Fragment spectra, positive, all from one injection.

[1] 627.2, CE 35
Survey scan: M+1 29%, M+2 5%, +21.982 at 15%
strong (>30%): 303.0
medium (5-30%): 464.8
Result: The ion is C27H31O17+. This scan alone may not settle the call. Eluted at 33.1 min.

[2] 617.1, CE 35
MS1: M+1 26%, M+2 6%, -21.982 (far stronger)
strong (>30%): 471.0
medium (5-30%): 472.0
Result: The ion is C27H30NaO15+. This ion alone may not settle the call. Eluted at 33.1 min.

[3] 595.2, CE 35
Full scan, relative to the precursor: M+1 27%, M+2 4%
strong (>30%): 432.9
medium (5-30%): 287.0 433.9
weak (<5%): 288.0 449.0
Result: The ion is C27H31O15+. This scan alone may not settle the call. Eluted at 33.2 min.

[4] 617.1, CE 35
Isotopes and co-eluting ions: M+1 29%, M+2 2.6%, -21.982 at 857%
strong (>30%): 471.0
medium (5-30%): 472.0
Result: The ion is C27H30NaO15+. This ion alone may not settle the call. Eluted at 33.3 min.

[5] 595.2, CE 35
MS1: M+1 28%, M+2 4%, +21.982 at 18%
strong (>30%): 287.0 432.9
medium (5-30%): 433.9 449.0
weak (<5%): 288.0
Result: The ion is C27H31O15+. This scan alone may not settle the call. Eluted at 33.3 min.

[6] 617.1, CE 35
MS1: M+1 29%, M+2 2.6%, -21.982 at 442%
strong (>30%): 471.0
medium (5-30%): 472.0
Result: The ion is C27H30NaO15+. This ion alone may not settle the call. Eluted at 33.4 min.

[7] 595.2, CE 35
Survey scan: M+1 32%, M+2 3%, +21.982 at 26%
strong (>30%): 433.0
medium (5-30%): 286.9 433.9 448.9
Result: The ion is C27H31O15+. This scan alone may not settle the call. Eluted at 33.4 min.

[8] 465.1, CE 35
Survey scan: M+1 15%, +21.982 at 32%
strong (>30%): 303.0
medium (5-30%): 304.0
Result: Ion formula probably C21H21O12+. This scan alone may not settle the call. Eluted at 33.5 min.

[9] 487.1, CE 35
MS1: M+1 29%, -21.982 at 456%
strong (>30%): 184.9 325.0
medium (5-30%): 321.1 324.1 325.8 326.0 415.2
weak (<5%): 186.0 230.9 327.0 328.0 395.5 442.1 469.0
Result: Ion formula probably C21H20NaO12+. This ion alone may not settle the call. Eluted at 33.6 min.

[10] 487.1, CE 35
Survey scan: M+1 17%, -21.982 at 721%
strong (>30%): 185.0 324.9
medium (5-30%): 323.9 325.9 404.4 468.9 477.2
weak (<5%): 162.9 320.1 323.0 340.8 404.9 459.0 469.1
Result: Ion formula probably C21H20NaO12+. This ion alone may not settle the call. Eluted at 33.8 min.

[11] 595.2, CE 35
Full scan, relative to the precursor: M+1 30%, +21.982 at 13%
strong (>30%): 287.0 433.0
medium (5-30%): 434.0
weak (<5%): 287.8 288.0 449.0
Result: The ion is C27H31O15+. This scan alone may not settle the call. Eluted at 33.8 min.

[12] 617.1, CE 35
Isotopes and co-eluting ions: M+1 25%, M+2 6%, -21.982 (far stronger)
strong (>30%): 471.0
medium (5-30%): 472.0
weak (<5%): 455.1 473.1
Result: The ion is C27H30NaO15+. This ion alone may not settle the call. Eluted at 33.9 min.

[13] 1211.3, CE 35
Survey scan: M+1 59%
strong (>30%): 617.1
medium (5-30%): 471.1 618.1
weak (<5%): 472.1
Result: Ion formula probably C54H60NaO30+. The call may need more than this one scan. Eluted at 33.9 min.

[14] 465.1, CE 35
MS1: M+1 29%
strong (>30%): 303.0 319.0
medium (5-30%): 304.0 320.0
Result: Ion formula probably C21H21O12+. May be an in-source fragment. Eluted at 33.9 min.

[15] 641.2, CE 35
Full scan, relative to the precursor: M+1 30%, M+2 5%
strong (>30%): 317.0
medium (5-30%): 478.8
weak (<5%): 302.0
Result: Ion formula probably C28H33O17+. The call may need more than this one scan. Eluted at 33.9 min.

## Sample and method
Organism listed for the study: Lotus japonicus
Acquired on: LTQ-FT (Thermo Fisher Scientific)
Sample: organism: Lotus japonicus; tissue: stem; ecotype: MG-20
Project: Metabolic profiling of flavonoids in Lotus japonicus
